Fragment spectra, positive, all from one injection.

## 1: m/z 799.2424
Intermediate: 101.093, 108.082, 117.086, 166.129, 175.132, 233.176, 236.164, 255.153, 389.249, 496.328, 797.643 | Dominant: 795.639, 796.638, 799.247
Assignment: By mass alone: 108.082 C7H10N+. No confident formula. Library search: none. tR 6.7 min.

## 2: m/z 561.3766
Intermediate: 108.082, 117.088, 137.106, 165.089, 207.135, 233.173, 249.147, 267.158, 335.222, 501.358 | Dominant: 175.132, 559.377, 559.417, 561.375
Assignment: Best ion formula, uncertain: C28H58KO8+. Another ion of the same compound would help confirm this. tR 5.3 min.

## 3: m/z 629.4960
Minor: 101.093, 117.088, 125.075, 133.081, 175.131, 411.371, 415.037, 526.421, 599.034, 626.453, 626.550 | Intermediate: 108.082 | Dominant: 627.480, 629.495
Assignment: By mass alone: 108.082 C7H10N+. No confident formula. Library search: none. tR 6.3 min.

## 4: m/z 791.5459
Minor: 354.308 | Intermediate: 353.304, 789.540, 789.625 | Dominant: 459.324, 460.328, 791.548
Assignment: Best ion formula, uncertain: C47H76NaO8+. Another ion of the same compound would help confirm this. tR 5.7 min.

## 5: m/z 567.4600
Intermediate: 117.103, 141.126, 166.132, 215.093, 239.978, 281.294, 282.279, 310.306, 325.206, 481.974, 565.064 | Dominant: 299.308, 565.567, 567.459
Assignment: By mass alone: 117.103 C5H13N2O+. No confident formula. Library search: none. tR 7.0 min.

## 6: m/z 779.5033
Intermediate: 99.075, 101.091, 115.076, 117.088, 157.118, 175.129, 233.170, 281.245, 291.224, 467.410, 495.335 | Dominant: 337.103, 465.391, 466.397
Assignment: Best ion formula, uncertain: C42H77KO8P+. Another ion of the same compound would help confirm this. tR 7.3 min.
Annotated peaks: 115.076 = C6H11O2+; 281.245 = C18H33O2+; 465.391 = C29H53O4+

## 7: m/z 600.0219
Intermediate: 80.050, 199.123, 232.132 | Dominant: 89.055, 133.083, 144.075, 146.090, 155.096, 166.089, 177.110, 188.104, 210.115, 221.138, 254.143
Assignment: By mass alone: 146.090 C5H12N3O2+, 80.050 C5H6N+. No confident formula. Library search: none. tR 3.2 min.

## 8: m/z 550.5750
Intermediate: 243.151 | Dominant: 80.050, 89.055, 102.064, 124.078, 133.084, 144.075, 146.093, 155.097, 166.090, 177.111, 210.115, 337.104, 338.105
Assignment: By mass alone: 144.075 C5H10N3O2+, 80.050 C5H6N+. No confident formula. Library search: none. tR 3.3 min.

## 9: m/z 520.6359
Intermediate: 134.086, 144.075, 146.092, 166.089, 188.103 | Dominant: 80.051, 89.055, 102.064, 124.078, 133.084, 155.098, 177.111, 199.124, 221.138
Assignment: By mass alone: 102.064 C3H8N3O+, 80.051 C5H6N+. No confident formula. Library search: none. tR 3.1 min.

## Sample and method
Sample origin: Homo sapiens
Acquired on: maXis
Clinical group: healthy
Material: skin
Project: DrugMetabolism
